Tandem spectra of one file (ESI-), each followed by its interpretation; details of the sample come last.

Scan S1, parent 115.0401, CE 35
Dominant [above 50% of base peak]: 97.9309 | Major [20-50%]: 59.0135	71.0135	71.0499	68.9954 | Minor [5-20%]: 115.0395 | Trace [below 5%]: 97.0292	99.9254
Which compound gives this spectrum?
Composition C5H7O3-; not identified further. The spectrum may be mixed. Retention 0.9 min.

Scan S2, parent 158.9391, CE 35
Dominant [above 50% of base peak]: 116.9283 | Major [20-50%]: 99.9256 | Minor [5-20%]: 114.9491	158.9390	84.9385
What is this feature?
Reads as inorganic or metal-containing ion. Confidence 0.80. Retention 0.9 min.

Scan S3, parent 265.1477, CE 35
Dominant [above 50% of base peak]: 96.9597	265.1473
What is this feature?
[M-H]- of C12H26O4S; probably Dodecyl sulfate, CCCCCCCCCCCCOS(=O)(=O)O or a near isomer. Confidence 0.80. Retention 0.9 min.
Candidates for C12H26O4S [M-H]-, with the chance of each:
- Dodecyl sulfate, CCCCCCCCCCCCOS(=O)(=O)O 0.80
- other 0.20
Assigned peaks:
- 265.1473 C12H25O4S- (precursor)
- 96.9597 HO4S-

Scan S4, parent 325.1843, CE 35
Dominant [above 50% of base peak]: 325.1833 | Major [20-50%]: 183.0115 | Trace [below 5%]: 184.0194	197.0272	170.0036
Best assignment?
Tentatively 4-dodecan-6-ylbenzenesulfonic acid, CCCCCCC(CCCCC)c1ccc(S(=O)(=O)O)cc1 or a related isomer (C18H30O3S, [M-H]-). Confidence 0.52. Retention 0.9 min.
Candidates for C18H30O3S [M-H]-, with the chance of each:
- 4-dodecan-3-ylbenzenesulfonic acid, CCCCCCCCCC(CC)c1ccc(S(=O)(=O)O)cc1 0.30
- 4-dodecan-2-ylbenzenesulfonic acid, CCCCCCCCCCC(C)c1ccc(S(=O)(=O)O)cc1 0.09
- 4-dodecan-6-ylbenzenesulfonic acid, CCCCCCC(CCCCC)c1ccc(S(=O)(=O)O)cc1 0.03
- 4-(4,6,8-trimethylnonan-3-yl)benzenesulfonic acid, CCC(c1ccc(S(=O)(=O)O)cc1)C(C)CC(C)CC(C)C 0.03
- other 0.55
Assigned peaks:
- 325.1833 C18H29O3S- (precursor)
- 197.0272 C9H9O3S-
- 183.0115 C8H7O3S-

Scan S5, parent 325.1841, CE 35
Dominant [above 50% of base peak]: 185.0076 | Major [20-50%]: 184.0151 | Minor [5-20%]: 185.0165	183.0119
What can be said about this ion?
Composition C18H29O3S-; not identified further. A better scan would help confirm this. Much of the strong signal is not assigned to this ion. Retention 0.9 min.

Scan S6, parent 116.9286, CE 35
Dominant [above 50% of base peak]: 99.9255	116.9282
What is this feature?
Reads as inorganic or metal-containing ion. A better scan would help confirm this. Confidence 0.78. Retention 0.9 min.

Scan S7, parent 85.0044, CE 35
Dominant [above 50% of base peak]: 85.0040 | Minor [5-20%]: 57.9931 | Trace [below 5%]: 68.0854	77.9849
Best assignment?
Ion C2HN2O2-, likely [M-H]- of C2H2N2O2; structure open. A better scan would help confirm this. Confidence 0.86. Retention 0.9 min.
Candidates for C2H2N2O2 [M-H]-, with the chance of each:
- 1-cyano-N-hydroxyformamide, N#CC(=O)NO 0.23
- other 0.77
Assigned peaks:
- 85.0040 C2HN2O2- (precursor)
- 57.9931 CNO2- (loss of HCN)

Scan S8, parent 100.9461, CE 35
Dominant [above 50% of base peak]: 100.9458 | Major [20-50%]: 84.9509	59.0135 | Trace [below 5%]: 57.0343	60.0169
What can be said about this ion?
Unassigned. Retention 0.9 min.

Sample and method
Source: Homo sapiens
Instrument: Thermo Orbitrap Fusion Lumos Tribrid
Sample metadata: material: pre-infusion CD19 CAR-T cells; clinical group: leukemia; method: HILIC negative mode; sample source: CAR-T cells; outcome: Long term responders
Project: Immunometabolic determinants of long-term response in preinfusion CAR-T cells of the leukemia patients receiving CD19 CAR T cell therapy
